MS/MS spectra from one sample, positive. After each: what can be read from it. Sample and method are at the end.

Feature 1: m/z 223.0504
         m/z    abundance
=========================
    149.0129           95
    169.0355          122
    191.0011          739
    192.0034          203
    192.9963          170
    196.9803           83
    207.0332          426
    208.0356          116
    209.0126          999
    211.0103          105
Reads as metal adduct ion. RT = 299 s

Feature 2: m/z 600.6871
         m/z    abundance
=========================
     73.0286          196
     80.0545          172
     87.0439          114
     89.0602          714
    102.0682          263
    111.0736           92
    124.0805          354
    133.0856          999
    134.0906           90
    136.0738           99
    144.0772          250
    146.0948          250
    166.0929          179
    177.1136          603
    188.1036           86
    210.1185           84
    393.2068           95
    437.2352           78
Small ions: 89.0602 C4H9O2+, 87.0439 C4H7O2+, 73.0286 C3H5O2+. RT = 306 s

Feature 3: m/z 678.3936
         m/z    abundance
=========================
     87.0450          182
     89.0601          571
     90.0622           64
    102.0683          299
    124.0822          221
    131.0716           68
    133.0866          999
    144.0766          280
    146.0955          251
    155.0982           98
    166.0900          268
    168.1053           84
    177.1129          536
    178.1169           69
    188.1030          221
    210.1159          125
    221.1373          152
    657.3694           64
Small ions: 144.0766 C5H10N3O2+, 131.0716 C6H11O3+, 89.0601 C4H9O2+, 87.0450 C4H7O2+. RT = 311 s

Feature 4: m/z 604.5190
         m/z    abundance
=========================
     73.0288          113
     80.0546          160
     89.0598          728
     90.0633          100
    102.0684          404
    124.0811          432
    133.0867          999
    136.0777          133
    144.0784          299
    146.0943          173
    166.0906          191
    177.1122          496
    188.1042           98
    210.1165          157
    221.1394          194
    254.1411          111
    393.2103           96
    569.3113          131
Small ions: 89.0598 C4H9O2+, 73.0288 C3H5O2+. Formula candidates: C34H70NO7+ (score 0.17, explains 62%). RT = 306 s

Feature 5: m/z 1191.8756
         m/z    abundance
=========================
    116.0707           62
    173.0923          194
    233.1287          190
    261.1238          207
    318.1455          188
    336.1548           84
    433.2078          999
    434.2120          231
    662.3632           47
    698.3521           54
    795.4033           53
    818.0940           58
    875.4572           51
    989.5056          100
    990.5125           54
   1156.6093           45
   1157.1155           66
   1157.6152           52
Small ions: 173.0923 C7H13N2O3+, 116.0707 C5H10NO2+. RT = 255 s

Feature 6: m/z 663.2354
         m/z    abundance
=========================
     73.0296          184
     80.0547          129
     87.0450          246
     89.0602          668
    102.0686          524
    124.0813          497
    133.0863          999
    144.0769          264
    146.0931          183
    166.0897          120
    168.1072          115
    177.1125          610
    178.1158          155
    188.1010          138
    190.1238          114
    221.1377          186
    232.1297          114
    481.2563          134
Small ions: 144.0769 C5H10N3O2+, 89.0602 C4H9O2+, 87.0450 C4H7O2+, 73.0296 C3H5O2+. RT = 310 s

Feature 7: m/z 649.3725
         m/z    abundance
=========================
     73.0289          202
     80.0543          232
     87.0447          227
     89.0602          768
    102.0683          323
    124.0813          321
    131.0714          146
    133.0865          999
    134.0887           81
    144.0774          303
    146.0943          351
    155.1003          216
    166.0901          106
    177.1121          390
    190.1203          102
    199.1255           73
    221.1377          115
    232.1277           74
Small ions: 131.0714 C6H11O3+, 89.0602 C4H9O2+, 87.0447 C4H7O2+, 73.0289 C3H5O2+. RT = 309 s

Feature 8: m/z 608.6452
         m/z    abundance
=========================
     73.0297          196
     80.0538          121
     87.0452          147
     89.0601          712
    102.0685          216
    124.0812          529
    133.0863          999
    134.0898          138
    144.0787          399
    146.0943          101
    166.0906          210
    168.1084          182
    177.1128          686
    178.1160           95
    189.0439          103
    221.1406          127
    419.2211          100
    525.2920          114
Small ions: 89.0601 C4H9O2+, 87.0452 C4H7O2+, 73.0297 C3H5O2+. RT = 312 s

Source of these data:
Sample origin: Homo sapiens
MS platform: maXis
Material: saliva
Method: Vials
Time: time point 7
Extract: methanol
Data set: SEED - Saliva Metabolomics
